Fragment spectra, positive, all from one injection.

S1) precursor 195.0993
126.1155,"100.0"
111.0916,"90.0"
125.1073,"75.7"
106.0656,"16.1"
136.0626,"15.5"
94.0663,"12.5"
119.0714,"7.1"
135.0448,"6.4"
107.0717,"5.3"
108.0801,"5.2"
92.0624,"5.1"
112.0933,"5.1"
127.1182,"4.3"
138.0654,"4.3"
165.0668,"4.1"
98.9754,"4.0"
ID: Fragments with one fitting formula: 125.1073 C7H13N2+. Formula: undetermined. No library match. Retention time: 0.2 min.

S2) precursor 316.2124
216.1226,"100.0" C10H18NO4+
159.0662,"54.5" C7H11O4+
102.0925,"30.2" C5H12NO+
176.0915,"28.6" C7H14NO4+
316.2130,"20.2" C16H30NO5+ (precursor)
115.0395,"18.9" C5H7O3+
136.0626,"16.2"
149.0612,"11.1" C9H9O2+
105.0344,"10.4" C7H5O+
217.1291,"8.5"
99.0430,"7.4" C5H7O2+
123.1170,"5.2" C9H15+
97.0655,"5.0" C6H9O+
246.1370,"4.7"
85.0667,"4.6"
106.0385,"4.0"
ID: Tentatively COC(=O)CCC(=O)OCCN1C(C)(C)CC(O)CC1(C)C or a related isomer (C16H29NO5, [M+H]+). Retention time: 0.3 min.
Possible structures for C16H29NO5 [M+H]+ (probability): COC(=O)CCC(=O)OCCN1C(C)(C)CC(O)CC1(C)C, p=0.37 | C=C(CC(=O)OC)OOCCN1C(C)(C)CC(O)CC1(C)C, p=0.06 | COC(=O)CCC(=O)OCCN1C(C)(C)CCC(O)C1(C)C, p=0.03 | other, p=0.54

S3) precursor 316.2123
216.1238,"100.0" C10H18NO4+
159.0648,"55.3" C7H11O4+
316.2121,"24.2" C16H30NO5+ (precursor)
149.0587,"19.0"
176.0923,"14.2" C7H14NO4+
99.0450,"13.9" C5H7O2+
102.0920,"13.6" C5H12NO+
217.1284,"11.8"
123.1160,"9.3" C9H15+
115.0383,"8.9" C5H7O3+
144.0662,"8.5" C6H10NO3+
105.0338,"6.3" C7H5O+
85.0639,"5.1" C5H9O+
ID: [M+H]+ of C16H29NO5; best candidate, uncertain: COC(=O)CCC(=O)OCCN1C(C)(C)CC(O)CC1(C)C. Retention time: 1.6 min.
Possible structures for C16H29NO5 [M+H]+ (probability): COC(=O)CCC(=O)OCCN1C(C)(C)CC(O)CC1(C)C, p=0.53 | C=C(CC(=O)OC)OOCCN1C(C)(C)CC(O)CC1(C)C, p=0.06 | COC(=O)CCC(=O)OCCN1C(C)(C)CCC(O)C1(C)C, p=0.03 | other, p=0.38

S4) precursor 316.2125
102.0918,"100.0" C5H12NO+
123.1166,"24.9" C9H15+
128.1084,"14.9" C7H14NO+
316.2123,"13.9" C16H30NO5+ (precursor)
81.0698,"10.9" C6H9+
84.0810,"9.5" C5H10N+
149.0600,"8.6" C9H9O2+
105.0333,"7.5" C7H5O+
115.0392,"6.4" C5H7O3+
103.0951,"5.5"
85.0840,"4.7"
ID: C16H30NO5+; most likely C16H29NO5 as [M+H]+. No structure assigned. Likely class: Fatty Acyls. Retention time: 2.3 min.
Possible structures for C16H29NO5 [M+H]+ (probability): COC(=O)CCC(=O)OCCN1C(C)(C)CC(O)CC1(C)C, p=0.11 | CC1(C)CC(OC(=O)CCCC(=O)O)CC(C)(C)N1CCO (in silico), p=0.03 | COC(=O)CCC(=O)OC1CC(C)(C)N(CCO)C(C)(C)C1 (in silico), p=0.03 | other, p=0.83

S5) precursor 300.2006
216.1238,"100.0" C10H18NO4+
143.0949,"95.8"
202.1083,"77.6" C9H16NO4+
245.1503,"51.9"
159.0648,"42.3" C7H11O4+
123.1175,"36.5" C9H15+
145.0502,"28.4" C6H9O4+
227.1398,"19.6"
81.0697,"13.3" C6H9+
102.0916,"12.4"
250.1579,"12.4"
115.0382,"11.6" C5H7O3+
99.0448,"10.7" C5H7O2+
193.1392,"9.6"
217.1273,"8.9"
126.0546,"8.8"
85.0650,"8.8" C5H9O+
169.0984,"8.2"
ID: Best ion formula, uncertain: C12H30NO7+. The call may need more than this one scan. Retention time: 2.6 min.

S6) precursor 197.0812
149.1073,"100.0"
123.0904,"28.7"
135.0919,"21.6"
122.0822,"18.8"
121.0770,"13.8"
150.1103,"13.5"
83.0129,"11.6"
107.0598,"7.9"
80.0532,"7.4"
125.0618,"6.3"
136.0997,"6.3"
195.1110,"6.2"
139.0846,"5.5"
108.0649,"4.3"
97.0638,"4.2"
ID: The ion is C10H13O4+. This scan alone may not settle the call. Some main peaks are unassigned, so the spectrum may be mixed. Retention time: 2.6 min.

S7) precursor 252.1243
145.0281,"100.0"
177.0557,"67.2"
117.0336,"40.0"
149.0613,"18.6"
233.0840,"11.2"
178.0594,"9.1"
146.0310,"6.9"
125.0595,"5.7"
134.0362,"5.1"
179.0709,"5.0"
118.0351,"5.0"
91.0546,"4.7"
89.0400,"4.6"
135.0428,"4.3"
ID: Reads as calcium adduct ion (CaC7H22N3O4+). Retention time: 2.7 min.

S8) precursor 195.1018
153.0912,"100.0" C9H13O2+
152.0836,"87.1"
195.1010,"29.4" C11H15O3+ (precursor)
124.0873,"12.4"
154.0944,"10.4"
109.0653,"10.2" C7H9O+
99.0449,"9.9" C5H7O2+
135.0916,"8.2"
117.0346,"7.0" C8H5O+
145.0290,"6.5"
134.0347,"6.4"
149.0585,"5.4"
137.0607,"4.7"
125.0939,"4.6"
ID: C11H15O3+; most likely C11H14O3 as [M+H]+. No structure assigned. Retention time: 2.8 min.
Possible structures for C11H14O3 [M+H]+ (probability): Penicilliode B, CC(=O)C(C)c1cc(O)cc(O)c1C, p=0.07 | 4-Hydroxy-2,3,6-trimethylphenyl acetate, CC(=O)Oc1c(C)cc(O)c(C)c1C, p=0.06 | other, p=0.87

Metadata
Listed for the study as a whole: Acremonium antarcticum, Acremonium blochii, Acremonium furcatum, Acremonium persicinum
Mass spectrometer: impact HD
Preparation in this study: Fungi grown on Cheerios-based medium, extracted, analysed by LC-MS/MS on a Bruker impact HD QTOF.
Run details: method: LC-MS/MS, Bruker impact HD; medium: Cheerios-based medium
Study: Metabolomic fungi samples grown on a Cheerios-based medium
